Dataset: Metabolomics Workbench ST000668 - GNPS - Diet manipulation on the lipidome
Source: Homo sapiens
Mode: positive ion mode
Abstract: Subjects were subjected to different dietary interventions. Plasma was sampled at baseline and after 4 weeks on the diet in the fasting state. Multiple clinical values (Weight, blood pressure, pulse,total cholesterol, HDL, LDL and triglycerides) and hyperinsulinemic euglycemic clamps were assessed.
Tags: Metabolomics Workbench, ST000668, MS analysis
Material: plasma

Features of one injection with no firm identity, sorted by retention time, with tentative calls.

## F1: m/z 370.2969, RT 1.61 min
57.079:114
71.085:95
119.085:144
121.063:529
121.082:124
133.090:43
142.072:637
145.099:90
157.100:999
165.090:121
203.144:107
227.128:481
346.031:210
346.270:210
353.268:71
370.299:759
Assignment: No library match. No formula scored well. Low-mass fragments fit 157.100 C12H13+, 119.085 C9H11+, 71.085 C5H11+.

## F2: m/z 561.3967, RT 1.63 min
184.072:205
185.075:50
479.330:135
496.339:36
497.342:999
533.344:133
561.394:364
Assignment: Likely Octaethylene glycol monododecyl ether, CCCCCCCCCCCCOCCOCCOCCOCCOCCOCCOCCOCCO or a close isomer (C28H58O9, [M+Na]+). This scan alone may not settle the call. Estimated probability 0.71.
Chance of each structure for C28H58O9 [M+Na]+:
0.71 Octaethylene glycol monododecyl ether, CCCCCCCCCCCCOCCOCCOCCOCCOCCOCCOCCOCCO
0.29 none of these
Annotated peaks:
184.072 = C9H12O4+•
561.394 = precursor

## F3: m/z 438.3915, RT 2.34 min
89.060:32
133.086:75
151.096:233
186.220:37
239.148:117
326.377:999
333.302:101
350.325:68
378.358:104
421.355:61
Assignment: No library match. Candidate ion formulas, none certain: C27H52NO3+, score 0.56. Top candidate: [M+H]+ of C27H51NO3.

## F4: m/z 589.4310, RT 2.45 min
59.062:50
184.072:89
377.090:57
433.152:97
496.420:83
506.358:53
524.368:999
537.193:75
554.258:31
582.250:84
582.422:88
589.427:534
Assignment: Best ion formula, uncertain: C30H62NaO9+. This ion alone may not settle the call. Estimated probability 0.57.

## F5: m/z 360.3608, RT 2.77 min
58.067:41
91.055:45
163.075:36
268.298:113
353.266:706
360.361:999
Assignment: The ion is C25H46N+.

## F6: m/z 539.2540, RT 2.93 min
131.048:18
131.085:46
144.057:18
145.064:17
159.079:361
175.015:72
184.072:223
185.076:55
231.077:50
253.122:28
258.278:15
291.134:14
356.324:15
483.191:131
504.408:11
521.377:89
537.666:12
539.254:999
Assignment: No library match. No formula scored well. Losses from the precursor: C4H8 to 483.191. Low-mass fragments fit 131.085 C10H11+.

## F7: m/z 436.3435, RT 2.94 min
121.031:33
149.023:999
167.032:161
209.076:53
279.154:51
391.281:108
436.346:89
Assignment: Likely formula C26H42O4 ([M+NH4]+, ion C26H46NO4+). This scan alone may not settle the call. Estimated probability 0.81.
Annotated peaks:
149.023 = C8H5O3+
167.032 = C8H7O4+
391.281 = C24H39O4+ loss of C2H7N
436.346 = precursor

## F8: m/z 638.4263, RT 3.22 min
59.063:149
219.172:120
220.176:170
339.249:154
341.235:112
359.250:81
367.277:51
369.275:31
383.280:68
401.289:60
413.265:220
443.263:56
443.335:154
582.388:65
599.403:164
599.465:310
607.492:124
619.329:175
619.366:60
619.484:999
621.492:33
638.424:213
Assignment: Best ion formula, uncertain: C36H56N5O5+. This ion alone may not settle the call. Much of the strong signal is not assigned to this ion.

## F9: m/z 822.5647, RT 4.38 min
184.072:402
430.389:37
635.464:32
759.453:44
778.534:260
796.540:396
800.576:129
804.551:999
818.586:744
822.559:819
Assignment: Tentatively the lipid PC 38:6;O (C46H80NO9P, [M+H]+). Estimated probability 0.57.
Annotated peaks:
184.072 = C5H15NO4P+
778.534 = C44H77NO8P+ loss of C2H4O
804.551 = C46H79NO8P+ loss of H2O
822.559 = precursor

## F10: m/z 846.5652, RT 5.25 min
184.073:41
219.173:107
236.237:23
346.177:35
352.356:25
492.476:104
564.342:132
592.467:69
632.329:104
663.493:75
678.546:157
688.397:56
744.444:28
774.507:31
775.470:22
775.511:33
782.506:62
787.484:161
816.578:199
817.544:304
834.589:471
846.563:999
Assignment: Best ion formula, uncertain: C46H82NNaO9P+. This scan alone may not settle the call. Estimated probability 0.69.
Annotated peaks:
219.173 = C15H23O+
236.237 = C16H30N+
352.356 = C23H46NO+
632.329 = C32H52NNaO8P+
688.397 = C36H60NNaO8P+ loss of C10H22O
787.484 = C43H73NaO9P+ loss of C3H9N
846.563 = precursor

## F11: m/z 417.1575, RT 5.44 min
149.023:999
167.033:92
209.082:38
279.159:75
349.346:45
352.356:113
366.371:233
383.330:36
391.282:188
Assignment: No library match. Candidate ion formulas, none certain: C20H25N4O4S+, score 0.12.

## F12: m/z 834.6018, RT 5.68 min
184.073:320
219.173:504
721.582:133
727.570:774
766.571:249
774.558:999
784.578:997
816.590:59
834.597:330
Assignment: Likely formula C48H84NO8P ([M+H]+, ion C48H85NO8P+). This scan alone may not settle the call. Estimated probability 0.74.
Annotated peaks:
184.073 = C5H15NO4P+
219.173 = C15H23O+
766.571 = C44H81NO7P+ loss of C4H4O
774.558 = C46H79O7P+•
784.578 = C44H83NO8P+ loss of C4H2
816.590 = C48H83NO7P+ loss of H2O
834.597 = precursor

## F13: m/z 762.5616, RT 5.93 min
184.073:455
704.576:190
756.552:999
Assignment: Best ion formula, uncertain: C41H81NO9P+. Much of the strong signal is not assigned to this ion.

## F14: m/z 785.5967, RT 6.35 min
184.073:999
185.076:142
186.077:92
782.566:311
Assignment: Best ion formula, uncertain: C40H86N2O10P+. This ion alone may not settle the call. Estimated probability 0.84.
Annotated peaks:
184.073 = C5H15NO4P+

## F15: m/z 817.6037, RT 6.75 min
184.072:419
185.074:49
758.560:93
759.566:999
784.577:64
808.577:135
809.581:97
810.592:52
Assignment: Tentatively the lipid PC 36:3;O (C44H82NO9P, [M+NH4]+). Estimated probability 0.64.
Annotated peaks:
184.072 = C5H15NO4P+
759.566 = C41H80N2O8P+ loss of C3H6O

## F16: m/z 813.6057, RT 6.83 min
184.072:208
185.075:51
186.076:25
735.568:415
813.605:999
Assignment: Best ion formula, uncertain: C45H86N2O8P+. This scan alone may not settle the call. Estimated probability 0.69.
Annotated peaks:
184.072 = C5H15NO4P+
813.605 = precursor

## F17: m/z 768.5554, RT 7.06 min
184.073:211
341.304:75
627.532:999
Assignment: Best ion formula, uncertain: C43H79NO8P+. Estimated probability 0.64.
Annotated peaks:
184.073 = C5H15NO4P+
341.304 = C21H41O3+
627.532 = C41H71O4+ loss of C2H8NO4P

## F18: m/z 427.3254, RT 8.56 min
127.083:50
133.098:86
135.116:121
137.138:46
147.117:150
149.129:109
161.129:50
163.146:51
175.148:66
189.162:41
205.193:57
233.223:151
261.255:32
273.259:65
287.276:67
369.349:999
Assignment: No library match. No formula scored well. Low-mass fragments fit 147.117 C11H15+, 135.116 C10H15+.

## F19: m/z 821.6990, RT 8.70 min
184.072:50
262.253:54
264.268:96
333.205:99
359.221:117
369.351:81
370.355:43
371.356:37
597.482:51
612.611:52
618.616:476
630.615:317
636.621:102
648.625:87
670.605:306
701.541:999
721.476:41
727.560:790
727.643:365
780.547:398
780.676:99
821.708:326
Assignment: Best ion formula, uncertain: C52H94NaO5+. This ion alone may not settle the call. Much of the strong signal is not assigned to this ion.

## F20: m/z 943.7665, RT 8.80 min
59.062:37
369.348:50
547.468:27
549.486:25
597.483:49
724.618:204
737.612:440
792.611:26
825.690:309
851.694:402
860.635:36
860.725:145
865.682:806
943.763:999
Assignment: Best ion formula, uncertain: C57H103N2O8+. This ion alone may not settle the call. Estimated probability 0.60.
Annotated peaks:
737.612 = C47H81N2O4+
851.694 = C54H93NO6+•
865.682 = C54H91NO7+•
943.763 = precursor

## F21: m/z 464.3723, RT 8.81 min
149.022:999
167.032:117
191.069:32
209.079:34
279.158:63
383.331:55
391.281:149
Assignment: Likely Didecyl phthalate, CCCCCCCCCCOC(=O)c1ccccc1C(=O)OCCCCCCCCCC or a close isomer (C28H46O4, [M+NH4]+). Estimated probability 0.75.
Annotated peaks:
149.022 = C8H5O3+
167.032 = C8H7O4+
279.158 = C16H23O4+ loss of C12H27N
383.331 = C27H43O+ loss of CH7NO3
391.281 = C24H39O4+ loss of C4H11N

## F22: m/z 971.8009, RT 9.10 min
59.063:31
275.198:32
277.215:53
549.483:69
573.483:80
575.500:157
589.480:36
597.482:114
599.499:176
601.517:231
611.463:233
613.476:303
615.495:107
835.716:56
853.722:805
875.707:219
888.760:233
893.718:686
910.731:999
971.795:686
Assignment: Best ion formula, uncertain: C62H108NaO6+.
Annotated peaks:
277.215 = C18H29O2+
971.795 = precursor
